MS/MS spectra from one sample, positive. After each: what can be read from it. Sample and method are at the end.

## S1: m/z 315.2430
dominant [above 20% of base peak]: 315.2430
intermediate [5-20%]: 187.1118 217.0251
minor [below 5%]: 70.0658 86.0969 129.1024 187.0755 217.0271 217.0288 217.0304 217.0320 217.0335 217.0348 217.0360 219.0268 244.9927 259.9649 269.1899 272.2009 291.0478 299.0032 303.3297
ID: Fragments with one fitting formula: 129.1024 C6H13N2O+, 86.0969 C5H12N+, 70.0658 C4H8N+. Eluted at 7.8 min.

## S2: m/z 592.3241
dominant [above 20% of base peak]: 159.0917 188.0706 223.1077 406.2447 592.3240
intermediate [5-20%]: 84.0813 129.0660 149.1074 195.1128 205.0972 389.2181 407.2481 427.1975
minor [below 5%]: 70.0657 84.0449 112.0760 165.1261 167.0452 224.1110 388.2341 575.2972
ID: Ranked ion formulas (unconfirmed): C31H50N3O4S2+ 0.15; C31H42N7O5+ 0.09. Fragments with one fitting formula: 159.0917 C10H11N2+, 149.1074 C9H13N2+, 129.0660 C5H9N2O2+, 84.0813 C5H10N+, 84.0449 C4H6NO+. Eluted at 7.6 min.

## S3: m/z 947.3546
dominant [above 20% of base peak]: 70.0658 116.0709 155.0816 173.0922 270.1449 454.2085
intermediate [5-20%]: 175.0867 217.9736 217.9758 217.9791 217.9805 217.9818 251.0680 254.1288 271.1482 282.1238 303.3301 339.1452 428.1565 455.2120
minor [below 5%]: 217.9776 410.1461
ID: Fragments with one fitting formula: 173.0922 C7H13N2O3+, 116.0709 C5H10NO2+, 70.0658 C4H8N+. Eluted at 8.4 min.

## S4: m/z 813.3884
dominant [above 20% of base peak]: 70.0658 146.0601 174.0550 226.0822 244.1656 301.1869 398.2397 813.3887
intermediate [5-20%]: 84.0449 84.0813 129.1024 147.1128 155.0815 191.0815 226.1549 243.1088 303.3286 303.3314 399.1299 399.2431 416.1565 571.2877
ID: Fragments with one fitting formula: 147.1128 C6H15N2O2+, 129.1024 C6H13N2O+, 84.0813 C5H10N+, 84.0449 C4H6NO+, 70.0658 C4H8N+. Eluted at 8.2 min.

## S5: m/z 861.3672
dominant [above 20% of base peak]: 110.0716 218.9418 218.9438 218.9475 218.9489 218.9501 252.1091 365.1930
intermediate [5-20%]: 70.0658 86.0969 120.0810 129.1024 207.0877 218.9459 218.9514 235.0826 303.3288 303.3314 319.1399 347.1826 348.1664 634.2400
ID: Fragments with one fitting formula: 129.1024 C6H13N2O+, 120.0810 C8H10N+, 110.0716 C5H8N3+, 86.0969 C5H12N+, 70.0658 C4H8N+. Eluted at 7.6 min.

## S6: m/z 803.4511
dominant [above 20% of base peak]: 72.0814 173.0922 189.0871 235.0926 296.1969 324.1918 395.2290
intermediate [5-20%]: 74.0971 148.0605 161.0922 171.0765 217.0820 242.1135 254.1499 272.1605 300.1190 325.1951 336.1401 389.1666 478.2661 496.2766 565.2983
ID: Fragments with one fitting formula: 173.0922 C7H13N2O3+, 171.0765 C7H11N2O3+, 161.0922 C6H13N2O3+, 74.0971 C4H12N+, 72.0814 C4H10N+. Eluted at 8.9 min.

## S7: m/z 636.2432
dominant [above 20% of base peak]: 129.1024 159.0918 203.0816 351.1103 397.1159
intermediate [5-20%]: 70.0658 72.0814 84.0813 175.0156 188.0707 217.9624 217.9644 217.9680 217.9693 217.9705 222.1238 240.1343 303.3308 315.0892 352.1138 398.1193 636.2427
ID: Fragments with one fitting formula: 159.0918 C10H11N2+, 129.1024 C6H13N2O+, 84.0813 C5H10N+, 72.0814 C4H10N+, 70.0658 C4H8N+. Eluted at 9.0 min.

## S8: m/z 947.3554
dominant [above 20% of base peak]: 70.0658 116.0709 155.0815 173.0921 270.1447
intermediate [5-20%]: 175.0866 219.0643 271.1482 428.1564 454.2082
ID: Fragments with one fitting formula: 173.0921 C7H13N2O3+, 116.0709 C5H10NO2+, 70.0658 C4H8N+. Eluted at 9.0 min.

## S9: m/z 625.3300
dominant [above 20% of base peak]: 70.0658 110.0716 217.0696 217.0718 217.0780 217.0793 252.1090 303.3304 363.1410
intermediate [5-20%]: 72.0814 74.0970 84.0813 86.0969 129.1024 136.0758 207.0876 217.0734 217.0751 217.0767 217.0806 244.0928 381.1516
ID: Fragments with one fitting formula: 129.1024 C6H13N2O+, 110.0716 C5H8N3+, 86.0969 C5H12N+, 84.0813 C5H10N+, 74.0970 C4H12N+, 72.0814 C4H10N+, 70.0658 C4H8N+. Eluted at 8.3 min.

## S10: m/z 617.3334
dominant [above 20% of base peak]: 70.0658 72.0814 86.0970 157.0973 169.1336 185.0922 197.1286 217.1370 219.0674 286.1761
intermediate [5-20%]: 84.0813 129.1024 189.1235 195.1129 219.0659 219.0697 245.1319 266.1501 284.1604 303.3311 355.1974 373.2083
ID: Fragments with one fitting formula: 129.1024 C6H13N2O+, 86.0970 C5H12N+, 84.0813 C5H10N+, 72.0814 C4H10N+, 70.0658 C4H8N+. Eluted at 9.1 min.

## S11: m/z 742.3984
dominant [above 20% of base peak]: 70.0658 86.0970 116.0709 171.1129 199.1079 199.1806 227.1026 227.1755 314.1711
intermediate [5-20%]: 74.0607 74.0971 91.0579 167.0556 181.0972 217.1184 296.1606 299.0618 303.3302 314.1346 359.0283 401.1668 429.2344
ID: Fragments with one fitting formula: 116.0709 C5H10NO2+, 86.0970 C5H12N+, 74.0971 C4H12N+, 74.0607 C3H8NO+, 70.0658 C4H8N+. Eluted at 8.4 min.

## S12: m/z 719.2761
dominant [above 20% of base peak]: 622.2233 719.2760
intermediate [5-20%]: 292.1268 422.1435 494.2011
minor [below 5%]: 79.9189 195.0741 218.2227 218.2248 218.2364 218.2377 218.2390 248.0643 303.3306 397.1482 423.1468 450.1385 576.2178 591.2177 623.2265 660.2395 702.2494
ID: Ion C32H40N8NaO10+, likely [M+Na]+ of C32H40N8O10; structure open. Another ion of the same compound would help confirm this. Eluted at 8.9 min.
Peak assignments: m/z 218.2227 C11H28N3O+; m/z 576.2178 C26H31N7NaO7+ (C6H9NO3 lost); m/z 622.2233 C27H33N7NaO9+ (C5H7NO lost); m/z 660.2395 C30H35N7NaO9+ (C2H5NO lost); m/z 702.2494 C32H37N7NaO10+ (NH3 lost); m/z 719.2760 C32H40N8NaO10+ (precursor)

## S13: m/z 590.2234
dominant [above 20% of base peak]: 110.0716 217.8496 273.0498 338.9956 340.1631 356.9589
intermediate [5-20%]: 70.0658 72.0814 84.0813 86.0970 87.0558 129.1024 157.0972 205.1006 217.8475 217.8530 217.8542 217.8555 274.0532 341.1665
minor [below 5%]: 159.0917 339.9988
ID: Fragments with one fitting formula: 129.1024 C6H13N2O+, 110.0716 C5H8N3+, 87.0558 C3H7N2O+, 86.0970 C5H12N+, 84.0813 C5H10N+, 72.0814 C4H10N+, 70.0658 C4H8N+. Eluted at 8.3 min.

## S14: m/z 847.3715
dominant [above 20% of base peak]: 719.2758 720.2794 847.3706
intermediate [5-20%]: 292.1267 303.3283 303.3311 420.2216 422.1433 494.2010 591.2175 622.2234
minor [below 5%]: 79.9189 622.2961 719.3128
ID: Ion C38H52N10NaO11+, likely [M+Na]+ of C38H52N10O11; structure open. Another ion of the same compound would help confirm this. Eluted at 7.9 min.
Peak assignments: m/z 719.2758 C32H40N8NaO10+ (C6H12N2O lost); m/z 847.3706 C38H52N10NaO11+ (precursor)

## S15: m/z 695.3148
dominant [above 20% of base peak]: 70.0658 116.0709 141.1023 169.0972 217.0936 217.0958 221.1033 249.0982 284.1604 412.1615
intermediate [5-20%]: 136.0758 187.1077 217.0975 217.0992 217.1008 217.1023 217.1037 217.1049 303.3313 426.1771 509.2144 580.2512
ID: Ion formula probably C33H43N8O9+. Eluted at 8.0 min.
Peak assignments: m/z 70.0658 C4H8N+; m/z 116.0709 C5H10NO2+; m/z 136.0758 C8H10NO+; m/z 141.1023 C7H13N2O+; m/z 169.0972 C8H13N2O2+; m/z 187.1077 C8H15N2O3+; m/z 217.0936 C7H13N4O4+; m/z 217.0958 C8H9N8+; m/z 217.0975 C12H13N2O2+; m/z 217.1023 C17H13+; m/z 217.1049 C6H13N6O3+; m/z 284.1604 C13H22N3O4+; m/z 509.2144 C25H29N6O6+ (C8H14N2O3 lost); m/z 580.2512 C28H34N7O7+ (C5H9NO2 lost)

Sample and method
Sample origin: Vipera
Instrument: Q Exactive HF
Preparation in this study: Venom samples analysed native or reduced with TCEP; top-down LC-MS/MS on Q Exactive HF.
Sample metadata: material: venom; treatment: reduced with TCEP
Dataset: Top-down venomics of 12 turkish viper species
Repository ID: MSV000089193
